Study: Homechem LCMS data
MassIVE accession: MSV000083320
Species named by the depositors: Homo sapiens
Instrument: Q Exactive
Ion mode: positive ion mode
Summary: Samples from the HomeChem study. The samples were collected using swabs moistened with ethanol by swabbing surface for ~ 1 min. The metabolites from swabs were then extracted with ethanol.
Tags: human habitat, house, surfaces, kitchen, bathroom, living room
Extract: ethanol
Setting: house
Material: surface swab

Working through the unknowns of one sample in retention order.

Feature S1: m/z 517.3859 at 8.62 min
[83.1444,49];
[95.4691,52];
[156.4029,58];
[233.1148,999] (C12H18NaO3+);
[261.1455,107] (C14H22NaO3+);
[396.6032,52];
[517.3854,773] (C30H54NaO5+ (precursor))
Assignment: Ion formula probably C30H54NaO5+.

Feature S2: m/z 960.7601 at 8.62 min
[83.0857,110] (C6H11+);
[85.0649,50] (C5H9O+);
[85.1013,451] (C6H13+);
[87.0441,157] (C4H7O2+);
[89.0598,999] (C4H9O2+);
[97.1013,97] (C7H13+);
[99.1167,69] (C7H15+);
[111.1167,77] (C8H15+);
[117.0912,194] (C6H13O2+);
[133.0856,82] (C6H13O3+);
[177.1122,117] (C8H17O4+);
[285.2781,71] (C18H37O2+)
Assignment: Ion formula probably C50H106NO15+.

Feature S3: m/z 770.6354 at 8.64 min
[81.0699,44] (C6H9+);
[83.0856,256] (C6H11+);
[85.1013,999] (C6H13+);
[87.0442,139] (C4H7O2+);
[87.0801,110] (C5H11O+);
[89.0598,738];
[97.1013,377] (C7H13+);
[99.1167,106] (C7H15+);
[111.1168,272] (C8H15+);
[113.1323,50] (C8H17+);
[117.0909,314] (C6H13O2+);
[125.1325,65] (C9H17+);
[127.1479,46] (C9H19+);
[131.1074,43] (C7H15O2+);
[133.0859,145];
[135.1016,50] (C6H15O3+);
[175.1330,103] (C9H19O3+);
[191.1281,73] (C9H19O4+);
[197.2262,92] (C14H29+);
[241.2528,131] (C16H33O+);
[285.2790,109] (C18H37O2+);
[329.3048,357] (C20H41O3+);
[387.3484,69] (C23H47O4+)
Assignment: Ion formula probably C41H88NO11+.

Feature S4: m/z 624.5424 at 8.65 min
[83.0857,293] (C6H11+);
[85.1013,999] (C6H13+);
[87.0445,75] (C4H7O2+);
[87.0806,295] (C5H11O+);
[89.0597,276];
[97.1011,299] (C7H13+);
[99.1167,126] (C7H15+);
[103.0753,265] (C5H11O2+);
[111.1166,268] (C8H15+);
[113.1318,62] (C8H17+);
[117.0908,225] (C6H13O2+);
[125.1322,92] (C9H17+);
[153.0879,50];
[167.0154,56];
[175.1324,84] (C9H19O3+);
[237.7758,71];
[240.0855,49];
[241.2542,61];
[273.0110,57];
[299.2946,569] (C19H39O2+);
[357.3359,381]
Assignment: Tentatively CCCCCCCCCCCCCCCOCC(C)OCC(C)OCC(C)OCC(C)OCC(C)OCCOCCO or a related isomer (C34H70O8, [M+NH4]+). Class: Organooxygen compounds.

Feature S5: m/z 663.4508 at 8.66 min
[327.0782,255] (C18H16O4P+);
[383.1411,389] (C22H24O4P+);
[439.2030,605] (C26H32O4P+);
[495.2656,999] (C30H40O4P+);
[551.3275,300] (C34H48O4P+);
[607.3885,193] (C38H56O4P+)
Assignment: [M+H]+ of C42H63O4P, probably Tris(2,4-di-tert-butylphenyl)phosphate, CC(C)(C)c1ccc(OP(=O)(Oc2ccc(C(C)(C)C)cc2C(C)(C)C)Oc2ccc(C(C)(C)C)cc2C(C)(C)C)c(C(C)(C)C)c1.
Structure candidates for C42H63O4P [M+H]+, most likely first: Tris(2,4-di-tert-butylphenyl)phosphate, CC(C)(C)c1ccc(OP(=O)(Oc2ccc(C(C)(C)C)cc2C(C)(C)C)Oc2ccc(C(C)(C)C)cc2C(C)(C)C)c(C(C)(C)C)c1: 0.76; tris(3,5-ditert-butylphenyl) phosphate, CC(C)(C)c1cc(OP(=O)(Oc2cc(C(C)(C)C)cc(C(C)(C)C)c2)Oc2cc(C(C)(C)C)cc(C(C)(C)C)c2)cc(C(C)(C)C)c1: 0.04; not listed: 0.20

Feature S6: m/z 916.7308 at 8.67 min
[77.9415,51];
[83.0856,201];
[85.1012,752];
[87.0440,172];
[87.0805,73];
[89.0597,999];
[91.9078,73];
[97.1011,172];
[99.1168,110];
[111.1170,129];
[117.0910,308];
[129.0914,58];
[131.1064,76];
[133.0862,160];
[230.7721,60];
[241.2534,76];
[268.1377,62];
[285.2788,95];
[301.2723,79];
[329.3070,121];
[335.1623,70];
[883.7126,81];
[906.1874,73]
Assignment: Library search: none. No formula scored well. Fragments with one fitting formula: 133.0862 C6H13O3+, 131.1064 C7H15O2+, 129.0914 C7H13O2+, 117.0910 C6H13O2+, 111.1170 C8H15+, 99.1168 C7H15+, 97.1011 C7H13+, 89.0597 C4H9O2+, 87.0805 C5H11O+, 87.0440 C4H7O2+, 85.1012 C6H13+, 83.0856 C6H11+. Possible markers: 133.0862 (polyethylene glycol unit), 89.0597 (polyethylene glycol unit).

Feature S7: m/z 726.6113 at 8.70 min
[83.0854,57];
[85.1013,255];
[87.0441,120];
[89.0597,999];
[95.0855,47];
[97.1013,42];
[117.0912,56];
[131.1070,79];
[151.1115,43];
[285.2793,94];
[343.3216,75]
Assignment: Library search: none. No formula scored well. Fragments with one fitting formula: 131.1070 C7H15O2+, 117.0912 C6H13O2+, 89.0597 C4H9O2+, 87.0441 C4H7O2+, 85.1013 C6H13+, 83.0854 C6H11+. Possible markers: 89.0597 (polyethylene glycol unit).

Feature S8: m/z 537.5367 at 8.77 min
[281.2950,219] (C18H37N2+);
[282.2791,999] (C18H36NO+);
[299.3052,119] (C18H39N2O+);
[537.5356,54] (C34H69N2O2+ (precursor))
Assignment: Likely N-[2-(hexadecanoylamino)ethyl]hexadecanamide, CCCCCCCCCCCCCCCC(=O)NCCNC(=O)CCCCCCCCCCCCCCC or a close isomer (C34H68N2O2, [M+H]+). Class: Fatty Acyls.
Structure candidates for C34H68N2O2 [M+H]+, most likely first: N-[2-(hexadecanoylamino)ethyl]hexadecanamide, CCCCCCCCCCCCCCCC(=O)NCCNC(=O)CCCCCCCCCCCCCCC: 0.73; 2-hexyl-N-[2-(2-hexyldecanoylamino)ethyl]decanamide, CCCCCCCCC(CCCCCC)C(=O)NCCNC(=O)C(CCCCCC)CCCCCCCC: 0.04; not listed: 0.23

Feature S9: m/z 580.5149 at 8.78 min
[75.9654,58];
[83.0856,71] (C6H11+);
[85.1012,999] (C6H13+);
[95.0856,95] (C7H11+);
[97.1013,89] (C7H13+);
[99.1166,85] (C7H15+);
[117.0910,319] (C6H13O2+);
[175.1328,91] (C9H19O3+);
[255.2681,204] (C17H35O+);
[289.8183,69];
[313.3091,259] (C20H41O2+);
[333.8760,66]
Assignment: Ion C32H70NO7+, likely [M+NH4]+ of C32H66O7; structure open. Class: Organooxygen compounds.
Structure candidates for C32H66O7 [M+NH4]+, most likely first: CCCCCCCCCCCCCCOCC(C)OCC(C)OCC(C)OCC(C)OCC(C)OCC(C)O (in silico): 0.19; not listed: 0.81

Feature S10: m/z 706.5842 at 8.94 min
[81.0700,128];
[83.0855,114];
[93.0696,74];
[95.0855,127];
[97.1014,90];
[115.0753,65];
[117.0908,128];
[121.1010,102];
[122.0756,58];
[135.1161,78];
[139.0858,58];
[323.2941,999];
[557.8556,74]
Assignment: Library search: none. Formula candidates: C39H80NO9+, score 0.35. Fragments with one fitting formula: 121.1010 C9H13+, 117.0908 C6H13O2+, 115.0753 C6H11O2+, 97.1014 C7H13+, 95.0855 C7H11+, 93.0696 C7H9+, 83.0855 C6H11+, 81.0700 C6H9+.

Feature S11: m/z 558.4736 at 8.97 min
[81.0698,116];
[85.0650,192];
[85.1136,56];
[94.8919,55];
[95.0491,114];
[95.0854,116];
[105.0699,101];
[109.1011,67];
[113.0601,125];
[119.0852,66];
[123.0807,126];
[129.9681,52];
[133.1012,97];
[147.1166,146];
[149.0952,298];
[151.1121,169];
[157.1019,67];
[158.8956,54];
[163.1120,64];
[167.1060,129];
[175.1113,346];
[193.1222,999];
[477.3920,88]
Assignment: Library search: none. Formula candidates: C32H64NO6+, score 0.75. If right, neutral C32H60O6, [M+NH4]+. If C32H64NO6+: assigned ions: 477.3920 C30H53O4+, 193.1222 C12H17O2+, 175.1113 C12H15O+, 167.1060 C10H15O2+, 163.1120 C11H15O+, 157.1019 C12H13+, 151.1121 C10H15O+, 149.0952 C10H13O+, 147.1166 C11H15+, 133.1012 C10H13+, 123.0807 C8H11O+, 119.0852 C9H11+, 113.0601 C6H9O2+, 109.1011 C8H13+, 105.0699 C8H9+, 95.0854 C7H11+, 95.0491 C6H7O+, 85.0650 C5H9O+, 81.0698 C6H9+.

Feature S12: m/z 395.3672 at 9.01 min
[76.0231,44];
[81.0701,353] (C6H9+);
[83.0856,97] (C6H11+);
[85.1012,93] (C6H13+);
[89.0957,43];
[91.0538,44] (C7H7+);
[91.8927,38];
[93.0699,100] (C7H9+);
[95.0856,196] (C7H11+);
[97.1012,54] (C7H13+);
[105.0699,148] (C8H9+);
[107.0854,165] (C8H11+);
[109.1011,161] (C8H13+);
[111.1165,69] (C8H15+);
[117.0696,65] (C9H9+);
[119.0854,81] (C9H11+);
[121.1012,78] (C9H13+);
[123.1167,104] (C9H15+);
[131.0853,161] (C10H11+);
[133.1012,351] (C10H13+);
[135.1169,92] (C10H15+);
[145.1012,471] (C11H13+);
[147.1170,295] (C11H15+);
[157.1010,74] (C12H13+);
[159.1169,432] (C12H15+);
[161.1325,99] (C12H17+);
[173.1325,89] (C13H17+);
[199.1486,77] (C15H19+);
[201.1625,51];
[213.1635,86] (C16H21+);
[241.1930,63];
[255.2103,65] (C19H27+);
[381.0450,52];
[395.3673,999] (C29H47+ (precursor))
Assignment: Ion C29H47+, likely [M+H-2H2O]+ of C29H50O2; structure open.

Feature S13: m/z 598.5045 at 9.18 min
[79.0546,52] (C6H7+);
[81.0701,195] (C6H9+);
[85.0652,60] (C5H9O+);
[93.0698,141] (C7H9+);
[95.0855,114] (C7H11+);
[97.0650,63] (C6H9O+);
[105.0699,88] (C8H9+);
[107.0856,104] (C8H11+);
[109.0650,69] (C7H9O+);
[109.1014,69] (C8H13+);
[113.0596,46] (C6H9O2+);
[119.0859,184] (C9H11+);
[121.0649,68] (C8H9O+);
[121.1012,62] (C9H13+);
[123.0805,179] (C8H11O+);
[125.0960,99] (C8H13O+);
[126.8607,45];
[131.0858,74] (C10H11+);
[133.1011,233] (C10H13+);
[145.1012,155] (C11H13+);
[151.1117,999] (C10H15O+);
[159.1164,67] (C12H15+);
[163.1118,131] (C11H15O+);
[167.1065,50] (C10H15O2+);
[169.1014,106] (C13H13+);
[173.1319,69] (C13H17+);
[179.1064,270] (C11H15O2+);
[183.1159,74] (C14H15+);
[225.1631,135] (C17H21+);
[243.1744,201] (C17H23O+);
[244.9439,40];
[261.1852,144] (C17H25O2+);
[279.1953,192] (C17H27O3+);
[456.2710,44]
Assignment: Ion C35H68NO6+, likely [M+NH4]+ of C35H64O6; structure open.

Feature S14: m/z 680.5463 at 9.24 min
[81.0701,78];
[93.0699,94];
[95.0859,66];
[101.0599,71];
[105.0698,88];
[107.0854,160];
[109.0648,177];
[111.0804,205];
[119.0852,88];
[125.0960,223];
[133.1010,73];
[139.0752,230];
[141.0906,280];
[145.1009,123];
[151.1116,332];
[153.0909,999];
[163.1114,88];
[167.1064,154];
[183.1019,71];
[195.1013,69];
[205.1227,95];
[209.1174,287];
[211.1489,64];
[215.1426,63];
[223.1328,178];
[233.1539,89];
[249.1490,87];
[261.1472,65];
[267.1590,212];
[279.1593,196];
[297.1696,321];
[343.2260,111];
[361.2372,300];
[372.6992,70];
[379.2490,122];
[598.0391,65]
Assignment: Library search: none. Formula candidates: C40H74NO7+, score 0.89. If right, neutral C40H73NO7, [M+H]+. If C40H74NO7+: fragments: 379.2490 C22H35O5+, 361.2372 C22H33O4+, 343.2260 C22H31O3+, 297.1696 C16H25O5+, 279.1593 C16H23O4+, 267.1590 C15H23O4+, 249.1490 C15H21O3+, 233.1539 C15H21O2+, 223.1328 C13H19O3+, 215.1426 C15H19O+, 211.1489 C16H19+, 209.1174 C12H17O3+, 205.1227 C13H17O2+, 195.1013 C11H15O3+, 183.1019 C10H15O3+, 167.1064 C10H15O2+, 163.1114 C11H15O+, 153.0909 C9H13O2+, 151.1116 C10H15O+, 145.1009 C11H13+, 141.0906 C8H13O2+, 139.0752 C8H11O2+, 133.1010 C10H13+, 125.0960 C8H13O+, 119.0852 C9H11+, 111.0804 C7H11O+, 109.0648 C7H9O+, 107.0854 C8H11+, 105.0698 C8H9+, 101.0599 C5H9O2+, 95.0859 C7H11+, 93.0699 C7H9+, 81.0701 C6H9+.

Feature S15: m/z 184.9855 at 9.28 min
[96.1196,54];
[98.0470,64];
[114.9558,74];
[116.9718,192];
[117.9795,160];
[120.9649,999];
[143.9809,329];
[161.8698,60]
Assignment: Reads as inorganic or metal-containing ion.

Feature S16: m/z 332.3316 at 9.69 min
[91.0543,400] (C7H7+);
[119.0856,729] (C9H11+);
[212.2370,113] (C14H30N+);
[240.2686,262] (C16H34N+);
[332.3313,999] (C23H42N+ (precursor))
Assignment: Ion formula probably C23H42N+.
Structure candidates for C23H42N [M]+, most likely first: dodecyl-[(4-ethylphenyl)methyl]-dimethylazanium, CCCCCCCCCCCC[N+](C)(C)Cc1ccc(CC)cc1: 0.27; Benzyl-dimethyl-tetradecylammonium, CCCCCCCCCCCCCC[N+](C)(C)Cc1ccccc1: 0.08; dodecyl-dimethyl-(1-phenylpropan-2-yl)azanium, CCCCCCCCCCCC[N+](C)(C)C(C)Cc1ccccc1: 0.06; not listed: 0.59
